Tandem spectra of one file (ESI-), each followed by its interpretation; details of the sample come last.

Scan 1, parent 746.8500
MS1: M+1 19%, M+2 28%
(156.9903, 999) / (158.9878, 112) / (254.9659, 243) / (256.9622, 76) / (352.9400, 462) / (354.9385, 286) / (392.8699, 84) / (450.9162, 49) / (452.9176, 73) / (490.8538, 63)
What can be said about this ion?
Probably not a sample metabolite as such: salt cluster ion, C11H16O22PNa6K2-. Estimated probability 0.61. Observed at 289 s.

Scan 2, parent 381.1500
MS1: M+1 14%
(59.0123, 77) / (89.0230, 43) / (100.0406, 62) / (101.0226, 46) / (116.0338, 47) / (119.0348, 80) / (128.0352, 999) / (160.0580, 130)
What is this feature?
Low-mass fragments fit 128.0352 C5H6NO3-, 100.0406 C4H6NO2-. No formula scored well. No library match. Observed at 281 s.

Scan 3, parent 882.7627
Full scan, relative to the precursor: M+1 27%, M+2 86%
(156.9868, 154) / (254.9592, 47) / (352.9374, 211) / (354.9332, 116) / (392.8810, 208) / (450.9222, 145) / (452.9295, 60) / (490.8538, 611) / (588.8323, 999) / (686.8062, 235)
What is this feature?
Probably not a sample metabolite as such: salt cluster ion, C12H12O24ClNa10K2-. Estimated probability 0.53. Observed at 288 s.

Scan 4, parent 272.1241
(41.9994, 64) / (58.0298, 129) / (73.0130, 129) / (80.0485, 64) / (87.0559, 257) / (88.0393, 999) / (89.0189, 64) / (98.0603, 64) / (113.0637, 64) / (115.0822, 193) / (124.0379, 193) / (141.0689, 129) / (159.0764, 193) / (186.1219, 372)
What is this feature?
[M-H]- of C11H19N3O5; a weak lead is CC(=O)NC(C)C(=O)NC(C)C(=O)NC(C)C(=O)O or something close to it. Estimated probability 0.61. Observed at 279 s.
Ranked candidates for C11H19N3O5 [M-H]-: 61% CC(=O)NC(C)C(=O)NC(C)C(=O)NC(C)C(=O)O; 39% none of these
Peak assignments: 41.9994 = CNO-; 58.0298 = C2H4NO-; 87.0559 = C3H7N2O-; 88.0393 = C3H6NO2-; 98.0603 = C5H8NO-; 159.0764 = C6H11N2O3-

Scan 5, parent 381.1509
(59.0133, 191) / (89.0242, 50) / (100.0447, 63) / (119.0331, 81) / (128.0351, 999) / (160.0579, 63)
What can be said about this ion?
Low-mass fragments fit 128.0351 C5H6NO3-, 59.0133 C2H3O2-. No formula scored well. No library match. Observed at 285 s.

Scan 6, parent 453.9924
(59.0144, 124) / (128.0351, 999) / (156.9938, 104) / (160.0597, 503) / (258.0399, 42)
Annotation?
Low-mass fragments fit 128.0351 C5H6NO3-, 59.0144 C2H3O2-. No formula scored well. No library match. Observed at 286 s.

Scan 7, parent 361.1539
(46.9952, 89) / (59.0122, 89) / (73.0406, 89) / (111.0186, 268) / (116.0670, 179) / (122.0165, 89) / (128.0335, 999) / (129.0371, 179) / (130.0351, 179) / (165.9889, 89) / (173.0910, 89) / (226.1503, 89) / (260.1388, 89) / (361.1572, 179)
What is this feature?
Low-mass fragments fit 111.0186 C4H3N2O2-, 73.0406 C2H5N2O-. No formula scored well. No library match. The spectrum may be mixed. Observed at 282 s.

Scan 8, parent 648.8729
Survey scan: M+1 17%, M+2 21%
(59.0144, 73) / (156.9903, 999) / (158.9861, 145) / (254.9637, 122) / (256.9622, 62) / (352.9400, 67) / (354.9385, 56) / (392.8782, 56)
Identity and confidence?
Probably not a sample metabolite as such: salt cluster ion, C11H13O18Na6K2-. Estimated probability 0.74. Observed at 288 s.

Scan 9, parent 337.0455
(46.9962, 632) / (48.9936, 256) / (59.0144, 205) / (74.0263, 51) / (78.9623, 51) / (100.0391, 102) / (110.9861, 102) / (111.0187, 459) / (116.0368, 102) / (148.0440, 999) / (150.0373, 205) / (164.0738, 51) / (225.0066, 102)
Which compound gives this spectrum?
Tentative composition C10H14N2O9P-. This scan alone may not settle the call. Estimated probability 0.89. Observed at 278 s.
Ranked candidates for C10H15N2O9P [M-H]-: 10% COC1C(O)C(COP(=O)(O)O)OC1n1ccc(=O)[nH]c1=O; 90% none of these
Peak assignments: 48.9936 = HO3-; 59.0144 = C2H3O2-; 100.0391 = C4H6NO2-; 110.9861 = CH4O4P-; 111.0187 = C4H3N2O2-; 225.0066 = C8H6N2O4P-

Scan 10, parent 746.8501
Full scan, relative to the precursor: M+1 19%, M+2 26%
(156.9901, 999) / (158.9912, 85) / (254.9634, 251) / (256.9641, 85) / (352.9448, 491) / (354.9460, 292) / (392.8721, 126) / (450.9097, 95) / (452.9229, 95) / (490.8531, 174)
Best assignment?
Probably not a sample metabolite as such: salt cluster ion, C11H16O22PNa6K2-. Estimated probability 0.61. Observed at 287 s.

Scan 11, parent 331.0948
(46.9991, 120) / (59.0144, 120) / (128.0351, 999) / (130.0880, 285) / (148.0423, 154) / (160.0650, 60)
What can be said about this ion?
Low-mass fragments fit 128.0351 C5H6NO3-, 59.0144 C2H3O2-. No formula scored well. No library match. Observed at 286 s.

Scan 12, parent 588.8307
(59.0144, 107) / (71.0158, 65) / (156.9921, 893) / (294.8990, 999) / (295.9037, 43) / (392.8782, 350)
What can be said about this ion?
Probably not a sample metabolite as such: salt cluster ion, C8H7O14ClF3Na4K2-. Estimated probability 0.71. Observed at 288 s.

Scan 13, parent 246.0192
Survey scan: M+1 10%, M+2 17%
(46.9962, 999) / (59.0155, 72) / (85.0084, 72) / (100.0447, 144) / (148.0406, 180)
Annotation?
Formula candidates: C7H8N3O5S- 0.32. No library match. Observed at 279 s.

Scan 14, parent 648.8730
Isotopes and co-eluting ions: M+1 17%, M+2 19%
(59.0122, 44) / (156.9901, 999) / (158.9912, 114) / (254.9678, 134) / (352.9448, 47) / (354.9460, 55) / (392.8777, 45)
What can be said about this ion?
Probably not a sample metabolite as such: salt cluster ion, C11H13O18Na6K2-. Estimated probability 0.74. Observed at 287 s.

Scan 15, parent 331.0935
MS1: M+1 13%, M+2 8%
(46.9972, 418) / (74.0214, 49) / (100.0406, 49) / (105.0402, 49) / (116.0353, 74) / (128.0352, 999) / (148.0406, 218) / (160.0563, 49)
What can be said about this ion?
Low-mass fragments fit 128.0352 C5H6NO3-, 116.0353 C4H6NO3-. No formula scored well. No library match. Observed at 280 s.

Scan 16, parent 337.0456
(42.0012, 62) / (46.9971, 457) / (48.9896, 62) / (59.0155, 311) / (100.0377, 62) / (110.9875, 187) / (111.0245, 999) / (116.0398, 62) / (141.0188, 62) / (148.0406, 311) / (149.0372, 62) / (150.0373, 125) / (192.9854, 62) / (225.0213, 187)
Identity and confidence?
Tentative composition C10H14N2O9P-. This scan alone may not settle the call. Estimated probability 0.89. Observed at 279 s.
Ranked candidates for C10H15N2O9P [M-H]-: 10% COC1C(O)C(COP(=O)(O)O)OC1n1ccc(=O)[nH]c1=O; 90% none of these
Peak assignments: 141.0188 = C6H5O4-; 148.0406 = C8H6NO2-; 149.0372 = C5H10O3P-

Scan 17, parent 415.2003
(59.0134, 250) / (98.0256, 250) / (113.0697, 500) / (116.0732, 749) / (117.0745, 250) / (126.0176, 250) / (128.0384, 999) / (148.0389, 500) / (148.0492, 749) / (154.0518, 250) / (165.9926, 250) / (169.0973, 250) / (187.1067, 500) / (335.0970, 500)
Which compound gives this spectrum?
Low-mass fragments fit 98.0256 C4H4NO2-, 59.0134 C2H3O2-. No formula scored well. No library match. Observed at 280 s.

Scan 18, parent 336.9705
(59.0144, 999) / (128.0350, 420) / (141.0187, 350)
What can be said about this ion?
Probably not a sample metabolite as such: salt cluster ion, C8H12O8NaK2-. This scan alone may not settle the call. Estimated probability 0.81. Observed at 287 s.

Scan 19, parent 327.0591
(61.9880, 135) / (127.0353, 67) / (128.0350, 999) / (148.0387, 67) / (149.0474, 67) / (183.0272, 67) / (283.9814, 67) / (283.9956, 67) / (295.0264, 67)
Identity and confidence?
Formula candidates: C11H11N4O8- 0.12. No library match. Observed at 284 s.

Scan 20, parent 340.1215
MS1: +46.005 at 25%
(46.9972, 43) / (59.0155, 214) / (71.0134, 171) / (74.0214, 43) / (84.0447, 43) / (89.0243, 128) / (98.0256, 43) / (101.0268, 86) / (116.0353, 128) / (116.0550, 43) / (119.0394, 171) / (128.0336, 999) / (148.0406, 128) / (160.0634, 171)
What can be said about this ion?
Low-mass fragments fit 116.0353 C4H6NO3-, 89.0243 C3H5O3-, 71.0134 C3H3O2-. No formula scored well. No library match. Observed at 280 s.

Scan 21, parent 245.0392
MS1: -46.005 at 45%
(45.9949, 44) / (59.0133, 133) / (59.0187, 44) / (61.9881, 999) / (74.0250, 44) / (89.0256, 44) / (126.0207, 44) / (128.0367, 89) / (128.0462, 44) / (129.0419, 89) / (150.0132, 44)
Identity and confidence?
Low-mass fragments fit 59.0133 C2H3O2-. Formula candidates: C8H9N2O7- 0.16. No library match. Observed at 282 s.

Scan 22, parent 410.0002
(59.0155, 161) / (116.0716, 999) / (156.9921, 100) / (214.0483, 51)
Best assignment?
Low-mass fragments fit 116.0716 C5H10NO2-. Formula candidates: C14H18BrClNO6- 0.08. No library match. Observed at 289 s.

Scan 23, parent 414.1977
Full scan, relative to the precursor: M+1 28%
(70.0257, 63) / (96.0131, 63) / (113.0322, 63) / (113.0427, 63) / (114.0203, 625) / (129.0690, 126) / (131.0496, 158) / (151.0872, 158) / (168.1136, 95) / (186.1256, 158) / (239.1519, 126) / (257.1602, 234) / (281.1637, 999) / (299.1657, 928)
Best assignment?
Tentative composition C17H28N5O7-. Estimated probability 0.51. Observed at 284 s.
Peak assignments: 114.0203 = C4H4NO3-; 131.0496 = C9H7O-; 151.0872 = C8H11N2O-; 168.1136 = C8H14N3O-; 186.1256 = C8H16N3O2-; 257.1602 = C11H21N4O3-

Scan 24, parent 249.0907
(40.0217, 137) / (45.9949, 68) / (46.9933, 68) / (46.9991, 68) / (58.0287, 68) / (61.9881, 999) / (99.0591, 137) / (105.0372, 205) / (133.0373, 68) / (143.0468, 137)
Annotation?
Formula candidates: C9H17N2O4S- 0.56. Under C9H17N2O4S-: assigned ions: 143.0468 C5H7N2O3-, 105.0372 C4H9OS-, 58.0287 C2H4NO-. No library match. The spectrum may be mixed. Observed at 279 s.

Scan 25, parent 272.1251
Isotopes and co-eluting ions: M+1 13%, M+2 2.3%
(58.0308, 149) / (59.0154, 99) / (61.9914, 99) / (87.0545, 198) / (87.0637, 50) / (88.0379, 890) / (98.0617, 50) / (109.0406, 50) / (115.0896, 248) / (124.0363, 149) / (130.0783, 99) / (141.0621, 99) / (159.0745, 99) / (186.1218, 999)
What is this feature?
Ion formula C11H18N3O5-; adduct and structure open. This scan alone may not settle the call. Observed at 283 s.

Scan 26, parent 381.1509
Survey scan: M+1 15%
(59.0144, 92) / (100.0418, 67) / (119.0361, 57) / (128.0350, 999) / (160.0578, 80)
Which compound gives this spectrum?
Low-mass fragments fit 128.0350 C5H6NO3-, 59.0144 C2H3O2-. No formula scored well. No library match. Observed at 283 s.

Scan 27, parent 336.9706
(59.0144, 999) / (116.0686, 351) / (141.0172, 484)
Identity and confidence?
Probably not a sample metabolite as such: salt cluster ion, C8H12O8NaK2-. Estimated probability 0.82. Observed at 289 s.

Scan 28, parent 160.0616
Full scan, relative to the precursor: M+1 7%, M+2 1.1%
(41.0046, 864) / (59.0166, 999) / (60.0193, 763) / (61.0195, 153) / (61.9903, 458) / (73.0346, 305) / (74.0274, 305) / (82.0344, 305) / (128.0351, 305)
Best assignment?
Ion formula C6H10NO4-; adduct and structure open. Much of the strong signal is not assigned to this ion. Observed at 286 s.

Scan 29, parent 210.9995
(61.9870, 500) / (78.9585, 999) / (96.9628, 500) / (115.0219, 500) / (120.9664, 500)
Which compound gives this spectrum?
Reads as inorganic or metal-containing ion. Estimated probability 0.65. Observed at 282 s.

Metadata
Species: Homo sapiens
Acquired on: ABI Sciex 6600 TripleTOF
Run details: genotype: wild type; material: Cultured cells; strain: PLC/PRF/5 (PLC) hepatocellular carcinoma cell line; chromatography: HILIC; ACQUITY UPLC BEH Amide (100 x 2.1mm,1.7um)
Data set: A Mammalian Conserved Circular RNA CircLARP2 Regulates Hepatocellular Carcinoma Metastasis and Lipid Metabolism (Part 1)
